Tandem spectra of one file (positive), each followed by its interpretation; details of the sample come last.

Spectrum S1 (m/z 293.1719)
(293.1745,100) (precursor)
(57.0696,67) (C4H9+)
(209.1178,61) (C12H17O3+ (C5H8O lost))
(181.0507,44)
(153.0559,38)
(237.1127,36) (C13H17O4+ (C4H8 lost))
(219.1027,26) (C13H15O3+ (C4H10O lost))
(191.1097,25)
(111.0442,16) (C6H7O2+)
(195.1025,16) (C11H15O3+ (C6H10O lost))
(163.0402,14)
(210.1210,11)
(182.0541,10)
(147.0461,9)
(125.0592,9) (C7H9O2+)
(58.0722,8)
(251.1261,8)
(79.0546,7) (C6H7+)
(81.0694,7) (C6H9+)
(111.0793,7)
(149.0967,6) (C10H13O+)
(214.9136,6)
Identity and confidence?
Ion C17H25O4+, likely [M+H]+ of C17H24O4; structure open. This scan alone may not settle the call. Estimated probability 0.71. RT 9.4 min.

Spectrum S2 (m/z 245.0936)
(197.0928,100) (C9H13N2O3+ (CH4S lost))
(198.0960,34)
(84.9593,10)
(141.0653,9) (C6H9N2O2+)
(86.0601,8) (C4H8NO+)
(84.0442,8) (C4H6NO+)
(163.1231,6) (C10H15N2+ (H2O3S lost))
(188.9035,5)
(119.9085,5)
(187.1110,4)
(148.0382,4)
(166.9038,4)
(111.0995,4)
(207.9364,3)
Which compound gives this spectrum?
Best ion formula, uncertain: C10H17N2O3S+. Estimated probability 0.60. RT 9.4 min.

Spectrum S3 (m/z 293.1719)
(293.1741,100) (precursor)
(209.1193,57)
(57.0697,38) (C4H9+)
(181.0501,33) (C9H9O4+)
(237.1123,31) (C13H17O4+ (C4H8 lost))
(111.0447,26) (C6H7O2+)
(195.1016,22) (C11H15O3+ (C6H10O lost))
(153.0546,18) (C8H9O3+)
(191.1075,14) (C12H15O2+)
(219.1014,13) (C13H15O3+ (C4H10O lost))
(83.0862,10) (C6H11+)
(210.1203,9)
(95.0862,7) (C7H11+)
(238.1165,7)
(125.0600,6) (C7H9O2+)
(214.9175,5)
(97.0647,5) (C6H9O+)
(181.1226,5) (C11H17O2+)
(163.0377,4)
(59.0482,4)
(133.1013,4) (C10H13+)
(167.1078,4)
What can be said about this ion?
Best ion formula, uncertain: C17H25O4+. This scan alone may not settle the call. Estimated probability 0.81. RT 9.4 min.

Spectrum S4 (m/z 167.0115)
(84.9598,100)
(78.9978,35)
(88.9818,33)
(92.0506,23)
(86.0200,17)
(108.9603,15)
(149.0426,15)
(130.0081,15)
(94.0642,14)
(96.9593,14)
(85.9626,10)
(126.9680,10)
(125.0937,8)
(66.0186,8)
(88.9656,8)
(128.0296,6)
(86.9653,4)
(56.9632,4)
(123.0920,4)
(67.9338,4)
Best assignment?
Reads as inorganic or metal-containing ion. Estimated probability 0.80. RT 9.4 min.

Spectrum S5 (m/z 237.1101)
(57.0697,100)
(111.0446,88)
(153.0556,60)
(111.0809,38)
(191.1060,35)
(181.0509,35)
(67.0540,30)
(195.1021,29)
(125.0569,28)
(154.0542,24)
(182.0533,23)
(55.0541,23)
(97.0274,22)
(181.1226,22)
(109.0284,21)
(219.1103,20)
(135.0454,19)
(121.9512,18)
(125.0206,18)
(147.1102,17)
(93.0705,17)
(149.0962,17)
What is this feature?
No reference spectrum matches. No formula scored well. Losses from the precursor: C2H2O to 195.1021, CH2O2 to 191.1060. Fragments with one fitting formula: 111.0809 C7H11O+, 111.0446 C6H7O2+, 93.0705 C7H9+, 67.0540 C5H7+, 57.0697 C4H9+, 55.0541 C4H7+. RT 9.4 min.

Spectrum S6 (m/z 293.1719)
(293.1746,100) (precursor)
(209.1180,85) (C12H17O3+ (C5H8O lost))
(57.0698,75) (C4H9+)
(237.1126,57) (C13H17O4+ (C4H8 lost))
(181.0493,31) (C9H9O4+)
(111.0431,29)
(153.0548,27) (C8H9O3+)
(219.1013,20) (C13H15O3+ (C4H10O lost))
(191.1065,18) (C12H15O2+)
(83.0492,15) (C5H7O+)
(58.0721,13)
(139.0423,11)
(195.1001,10)
(67.0536,9) (C5H7+)
(170.9281,8)
(135.0425,8)
(189.9263,8)
(198.1890,7)
(163.0372,7)
(177.0925,7)
(68.9977,6) (C3HO2+)
(125.0589,6) (C7H9O2+)
What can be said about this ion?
Best ion formula, uncertain: C17H25O4+. This scan alone may not settle the call. Estimated probability 0.81. RT 9.5 min.

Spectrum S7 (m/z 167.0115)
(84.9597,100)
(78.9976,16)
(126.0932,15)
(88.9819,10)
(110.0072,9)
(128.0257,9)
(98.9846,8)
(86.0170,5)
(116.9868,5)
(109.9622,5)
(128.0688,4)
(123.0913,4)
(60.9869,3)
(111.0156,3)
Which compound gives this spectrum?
Reads as inorganic or metal-containing ion. This scan alone may not settle the call. Estimated probability 0.78. RT 9.5 min.

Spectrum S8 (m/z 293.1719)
(293.1744,100) (precursor)
(181.0499,59) (C9H9O4+)
(57.0700,53) (C4H9+)
(209.1177,50) (C12H17O3+ (C5H8O lost))
(237.1121,25) (C13H17O4+ (C4H8 lost))
(111.0437,22) (C6H7O2+)
(219.1021,18) (C13H15O3+ (C4H10O lost))
(153.0551,17) (C8H9O3+)
(191.1078,16)
(125.0218,11)
(195.1018,10) (C11H15O3+ (C6H10O lost))
(214.9174,10)
(149.0963,9) (C10H13O+)
(69.0695,9) (C5H9+)
(125.0588,9) (C7H9O2+)
(181.1228,8) (C11H17O2+)
(111.0803,7) (C7H11O+)
(207.1033,6)
(83.0865,5) (C6H11+)
(182.0542,5)
(121.1013,5) (C9H13+)
(95.0489,5) (C6H7O+)
Identity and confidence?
Best ion formula, uncertain: C17H25O4+. This scan alone may not settle the call. Estimated probability 0.81. RT 9.5 min.

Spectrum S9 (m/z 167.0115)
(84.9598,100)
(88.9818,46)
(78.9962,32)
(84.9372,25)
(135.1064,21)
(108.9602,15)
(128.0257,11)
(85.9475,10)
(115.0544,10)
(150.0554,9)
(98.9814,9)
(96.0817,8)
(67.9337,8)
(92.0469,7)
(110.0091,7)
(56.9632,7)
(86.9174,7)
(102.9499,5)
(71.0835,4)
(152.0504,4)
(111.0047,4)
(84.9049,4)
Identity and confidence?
Reads as inorganic or metal-containing ion. This scan alone may not settle the call. Estimated probability 0.78. RT 9.5 min.

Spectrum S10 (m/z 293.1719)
(293.1748,100) (precursor)
(209.1171,84) (C12H17O3+ (C5H8O lost))
(57.0698,69) (C4H9+)
(181.0501,47) (C9H9O4+)
(111.0444,42) (C6H7O2+)
(237.1124,41) (C13H17O4+ (C4H8 lost))
(153.0557,40)
(195.1029,18)
(191.1068,14) (C12H15O2+)
(238.1174,13)
(163.0405,13)
(55.0175,12) (C3H3O+)
(141.0897,12)
(219.1012,12) (C13H15O3+ (C4H10O lost))
(125.0248,9)
(83.0863,9) (C6H11+)
(214.9179,8)
(182.0510,8)
(221.1135,7)
(97.0646,6) (C6H9O+)
(112.0456,6)
(275.1650,6) (C17H23O3+ (H2O lost))
What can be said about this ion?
Best ion formula, uncertain: C17H25O4+. This scan alone may not settle the call. Estimated probability 0.81. RT 9.6 min.

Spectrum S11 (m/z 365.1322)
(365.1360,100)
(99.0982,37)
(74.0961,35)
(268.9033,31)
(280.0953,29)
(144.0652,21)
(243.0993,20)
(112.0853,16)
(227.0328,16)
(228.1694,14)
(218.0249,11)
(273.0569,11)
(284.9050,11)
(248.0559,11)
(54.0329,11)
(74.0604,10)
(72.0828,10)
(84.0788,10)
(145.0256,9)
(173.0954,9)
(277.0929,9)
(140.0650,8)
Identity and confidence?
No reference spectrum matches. No formula scored well. Fragments with one fitting formula: 144.0652 C6H10NO3+, 74.0961 C4H12N+, 74.0604 C3H8NO+. RT 9.6 min.

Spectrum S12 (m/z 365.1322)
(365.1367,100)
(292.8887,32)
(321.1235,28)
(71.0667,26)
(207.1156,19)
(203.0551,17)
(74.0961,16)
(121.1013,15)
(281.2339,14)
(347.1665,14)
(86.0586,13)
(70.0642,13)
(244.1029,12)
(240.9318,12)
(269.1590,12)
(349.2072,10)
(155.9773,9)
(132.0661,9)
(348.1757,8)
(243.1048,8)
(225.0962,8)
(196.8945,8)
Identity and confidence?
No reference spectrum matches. No formula scored well. Fragments with one fitting formula: 132.0661 C5H10NO3+, 121.1013 C9H13+, 74.0961 C4H12N+. RT 9.7 min.

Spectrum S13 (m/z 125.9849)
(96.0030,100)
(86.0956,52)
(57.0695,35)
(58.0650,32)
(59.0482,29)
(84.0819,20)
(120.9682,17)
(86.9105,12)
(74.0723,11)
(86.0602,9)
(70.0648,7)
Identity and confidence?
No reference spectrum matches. No formula scored well. RT 9.7 min.

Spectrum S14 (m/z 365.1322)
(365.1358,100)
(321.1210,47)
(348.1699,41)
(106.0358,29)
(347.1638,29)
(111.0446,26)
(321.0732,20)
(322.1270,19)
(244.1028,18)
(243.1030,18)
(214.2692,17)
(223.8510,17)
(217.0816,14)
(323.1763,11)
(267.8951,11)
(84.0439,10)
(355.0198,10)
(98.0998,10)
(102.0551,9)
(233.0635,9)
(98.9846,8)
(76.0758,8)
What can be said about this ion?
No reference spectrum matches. No formula scored well. Fragments with one fitting formula: 111.0446 C6H7O2+, 102.0551 C4H8NO2+, 84.0439 C4H6NO+, 76.0758 C3H10NO+. RT 9.7 min.

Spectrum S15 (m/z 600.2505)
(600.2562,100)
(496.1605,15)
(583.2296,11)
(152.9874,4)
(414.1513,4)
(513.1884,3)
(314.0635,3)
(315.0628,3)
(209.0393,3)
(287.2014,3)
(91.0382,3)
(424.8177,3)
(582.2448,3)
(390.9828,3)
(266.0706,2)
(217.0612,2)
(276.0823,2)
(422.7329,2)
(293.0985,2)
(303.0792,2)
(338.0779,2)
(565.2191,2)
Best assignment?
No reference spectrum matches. No formula scored well. Losses from the precursor: NH3 to 583.2296, H2O to 582.2448, H2O + NH3 to 565.2191. RT 9.7 min.

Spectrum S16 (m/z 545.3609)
(545.3646,100) (precursor)
(385.2453,95) (C18H33N4O5+)
(427.2551,66) (C20H35N4O6+)
(267.1353,32)
(243.1333,28) (C11H19N2O4+)
(428.2580,25)
(201.1240,24) (C9H17N2O3+)
(386.2471,20)
(227.1393,19) (C11H19N2O3+)
(185.1296,17)
(84.0802,14) (C5H10N+)
(168.1018,14) (C9H14NO2+)
(303.2403,10) (C14H31N4O3+)
(345.2513,9)
(367.2356,8)
(183.1137,7) (C9H15N2O2+)
(429.2614,7)
(128.1082,6)
(161.1264,5)
(304.2424,5)
(186.1112,5)
(102.0911,4) (C5H12NO+)
Annotation?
[M+H]+ of C25H48N6O7; a weak lead is CC(=O)N(O)CCCCCNC(=O)CCC(=O)NCCCCCNC(=O)CCC(=O)N(O)CCCCCN or something close to it. Class: Fatty Acyls. Estimated probability 0.52. RT 9.8 min.
Possible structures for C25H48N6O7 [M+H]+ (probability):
- CC(=O)N(O)CCCCCNC(=O)CCC(=O)NCCCCCNC(=O)CCC(=O)N(O)CCCCCN, p=28%
- CC(=O)N(O)CCCCCNC(=O)CCC(=O)N(O)CCCCCNC(=O)CCC(=O)NCCCCCN, p=12%
- other, p=60%

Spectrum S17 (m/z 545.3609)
(545.3652,100) (precursor)
(303.2392,63) (C14H31N4O3+)
(227.1393,62) (C11H19N2O3+)
(201.1236,34) (C9H17N2O3+)
(243.1338,28) (C11H19N2O4+)
(185.1288,15) (C9H17N2O2+)
(304.2427,13)
(319.2332,12) (C14H31N4O4+)
(228.1426,10)
(361.2430,9) (C16H33N4O5+)
(84.0803,8) (C5H10N+)
(168.1026,7) (C9H14NO2+)
(427.2537,7) (C20H35N4O6+)
(385.2441,6) (C18H33N4O5+)
(102.0909,5) (C5H12NO+)
(128.1071,5) (C7H14NO+)
(202.1270,5)
(244.1381,4)
(267.1344,4)
(362.2471,4)
(144.1023,3) (C7H14NO2+)
(86.0970,3) (C5H12N+)
Annotation?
[M+H]+ of C25H48N6O7; a weak lead is CC(=O)N(O)CCCCCNC(=O)CCC(=O)NCCCCCNC(=O)CCC(=O)N(O)CCCCCN or something close to it. Estimated probability 0.52. RT 9.8 min.
Possible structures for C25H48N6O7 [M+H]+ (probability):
- CC(=O)N(O)CCCCCNC(=O)CCC(=O)N(O)CCCCCNC(=O)CCC(=O)NCCCCCN, p=15%
- CC(=O)NCCCCCNC(=O)CCC(=O)N(O)CCCCCNC(=O)CCC(=O)N(O)CCCCCN, p=8%
- CC(=O)N(O)CCCCCNC(=O)CCC(=O)NCCCCCNC(=O)CCC(=O)N(O)CCCCCN, p=5%
- other, p=72%

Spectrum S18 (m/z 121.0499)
(121.0506,100) (precursor)
(94.0402,30) (C4H4N3+ (HCN lost))
(67.0285,15) (C3H3N2+ (C2H2N2 lost))
(56.9640,7)
(106.0641,3)
(52.0187,3) (C3H2N+ (C2H3N3 lost))
(77.0058,3)
(58.9685,3)
(107.0719,2)
(92.0480,1)
(95.1096,1)
(57.0683,1)
What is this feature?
Tentatively Purine, c1ncc2nc[nH]c2n1 (C5H4N4, [M+H]+). Estimated probability 0.69. RT 9.8 min.
Possible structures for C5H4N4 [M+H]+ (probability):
- Purine, c1ncc2nc[nH]c2n1, p=69%
- 2,4,7,8-tetrazabicyclo[4.2.1]nona-1(8),2,4,6(9)-tetraene, C1=NC=Nc2cc1[nH]n2, p=3%
- other, p=28%

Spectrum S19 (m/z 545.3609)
(545.3656,100) (precursor)
(243.1343,91)
(303.2395,72) (C14H31N4O3+)
(201.1243,49) (C9H17N2O3+)
(305.2186,23) (C13H29N4O4+)
(227.1392,22) (C11H19N2O3+)
(185.1286,18) (C9H17N2O2+)
(304.2424,12)
(361.2438,12) (C16H33N4O5+)
(84.0812,11) (C5H10N+)
(319.2343,8) (C14H31N4O4+)
(244.1381,7)
(401.2411,7)
(443.2496,7) (C20H35N4O7+)
(86.0964,6) (C5H12N+)
(144.1026,6) (C7H14NO2+)
(385.2432,6) (C18H33N4O5+)
(202.1260,5)
(103.1228,5) (C5H15N2+)
(102.0912,4) (C5H12NO+)
(165.1031,4) (C9H13N2O+)
(183.1138,4) (C9H15N2O2+)
Identity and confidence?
[M+H]+ of C25H48N6O7; a weak lead is CC(=O)N(O)CCCCCNC(=O)CCC(=O)NCCCCCNC(=O)CCC(=O)N(O)CCCCCN or something close to it. Class: Fatty Acyls. Estimated probability 0.52. RT 9.9 min.
Possible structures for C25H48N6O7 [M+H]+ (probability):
- CC(=O)N(O)CCCCCNC(=O)CCC(=O)N(O)CCCCCNC(=O)CCC(=O)NCCCCCN, p=15%
- CC(=O)NCCCCCNC(=O)CCC(=O)N(O)CCCCCNC(=O)CCC(=O)N(O)CCCCCN, p=8%
- CC(=O)N(O)CCCCCNC(=O)CCC(=O)NCCCCCNC(=O)CCC(=O)N(O)CCCCCN, p=5%
- other, p=72%

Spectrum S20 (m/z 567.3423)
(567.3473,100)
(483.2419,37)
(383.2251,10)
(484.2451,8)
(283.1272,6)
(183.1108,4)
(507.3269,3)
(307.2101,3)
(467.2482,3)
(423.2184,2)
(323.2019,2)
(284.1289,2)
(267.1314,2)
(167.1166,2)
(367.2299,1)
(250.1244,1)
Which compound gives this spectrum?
Composition C25H48N6NaO7+; not identified further. RT 9.9 min.

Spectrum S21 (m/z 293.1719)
(209.1182,100) (C12H17O3+ (C5H8O lost))
(293.1754,93) (precursor)
(161.1072,84)
(181.0494,73) (C9H9O4+)
(237.1129,68) (C13H17O4+ (C4H8 lost))
(57.0700,59) (C4H9+)
(111.0445,37) (C6H7O2+)
(153.0547,29) (C8H9O3+)
(191.1075,24) (C12H15O2+)
(69.0696,19) (C5H9+)
(210.1228,16)
(214.9175,15)
(125.0592,14) (C7H9O2+)
(219.1027,12) (C13H15O3+ (C4H10O lost))
(153.0940,11)
(181.1228,10) (C11H17O2+)
(83.0486,10) (C5H7O+)
(139.0400,10) (C7H7O3+)
(162.1106,10)
(109.0290,10) (C6H5O2+)
(215.1413,9)
(125.0242,9) (C6H5O3+)
What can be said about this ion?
Best ion formula, uncertain: C17H25O4+. Estimated probability 0.62. RT 9.9 min.

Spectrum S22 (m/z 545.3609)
(243.1342,100)
(201.1249,46)
(303.2391,41) (C14H31N4O3+)
(545.3652,39) (precursor)
(305.2184,31) (C13H29N4O4+)
(361.2454,15) (C16H33N4O5+)
(84.0815,12) (C5H10N+)
(202.1261,12)
(401.2391,11) (C18H33N4O6+)
(244.1369,10)
(443.2498,10) (C20H35N4O7+)
(304.2433,10)
(187.1092,10)
(102.0908,9) (C5H12NO+)
(227.1399,9) (C11H19N2O3+)
(185.1281,7) (C9H17N2O2+)
(444.2526,6)
(385.2434,6) (C18H33N4O5+)
(144.1011,6) (C7H14NO2+)
(105.1019,4) (C4H13N2O+)
(387.2267,4)
(306.2222,3)
What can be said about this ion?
[M+H]+ of C25H48N6O7; a weak lead is CC(=O)N(O)CCCCCNC(=O)CCC(=O)NCCCCCNC(=O)CCC(=O)N(O)CCCCCN or something close to it. Estimated probability 0.51. RT 9.9 min.
Possible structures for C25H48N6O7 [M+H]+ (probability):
- CC(=O)N(O)CCCCCNC(=O)CCC(=O)N(O)CCCCCNC(=O)CCC(=O)NCCCCCN, p=15%
- CC(=O)NCCCCCNC(=O)CCC(=O)N(O)CCCCCNC(=O)CCC(=O)N(O)CCCCCN, p=8%
- CC(=O)N(O)CCCCCNC(=O)CCC(=O)NCCCCCNC(=O)CCC(=O)N(O)CCCCCN, p=5%
- other, p=72%

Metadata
Organism: Streptomyces sp.
Material: culture broth
Strain: CBMAI 2043
Extract: XAD resin adsorption
Study: Endophytic Streptomyces sp. CBMAI 2043
Tags: Streptomyces, endophytic, Citrus
MassIVE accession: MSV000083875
